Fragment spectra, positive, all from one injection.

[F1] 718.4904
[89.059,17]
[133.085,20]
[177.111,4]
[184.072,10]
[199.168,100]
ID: [M+NH4]+ of C34H68O14; best candidate, uncertain: CCCCCCCCCC(=O)OCCOCCOCCOCCOCCOCCOCCOCCOCCOCCOCCOCCO. (p = 0.60). RT = 93 s CE 27.
Possible structures for C34H68O14 [M+NH4]+ (probability): CCCCCCCCCC(=O)OCCOCCOCCOCCOCCOCCOCCOCCOCCOCCOCCOCCO 0.60; none of these 0.40
Assigned peaks: 199.168 C12H23O2+; 184.072 C9H12O4+•; 177.111 C8H17O4+; 133.085 C6H13O3+; 89.059 C4H9O2+

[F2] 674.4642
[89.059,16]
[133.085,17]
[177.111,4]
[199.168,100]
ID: [M+NH4]+ of C32H64O13, probably CCCCCCCCCC(=O)OCCOCCOCCOCCOCCOCCOCCOCCOCCOCCOCCO. Class: Fatty Acyls. (p = 0.74). RT = 94 s CE 27.
Possible structures for C32H64O13 [M+NH4]+ (probability): CCCCCCCCCC(=O)OCCOCCOCCOCCOCCOCCOCCOCCOCCOCCOCCO 0.74; none of these 0.26
Assigned peaks: 199.168 C12H23O2+ from *CCOC(=O)CCCCCCCCC; 177.111 C8H17O4+ from *CCOCCOCCOCCO; 133.085 C6H13O3+ from *CCOCCOCCO; 89.059 C4H9O2+ from *CCOCCO

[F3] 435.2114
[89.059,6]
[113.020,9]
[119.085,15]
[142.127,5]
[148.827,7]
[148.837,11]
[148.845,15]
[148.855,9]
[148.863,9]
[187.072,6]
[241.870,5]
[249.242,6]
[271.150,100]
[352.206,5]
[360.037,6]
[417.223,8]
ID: By mass alone: 119.085 C9H11+, 89.059 C4H9O2+. RT = 93 s CE 27.

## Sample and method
Organism: Helicoverpa armigera
Mass spectrometer: Thermo Fusion Tribrid Orbitrap
This injection: medium: artificial diet; treatment: artificial diet with rCanPI-7 protease inhibitor; material: whole larvae; method: positive mode; time: late response (48 h); sample source: Late
Study: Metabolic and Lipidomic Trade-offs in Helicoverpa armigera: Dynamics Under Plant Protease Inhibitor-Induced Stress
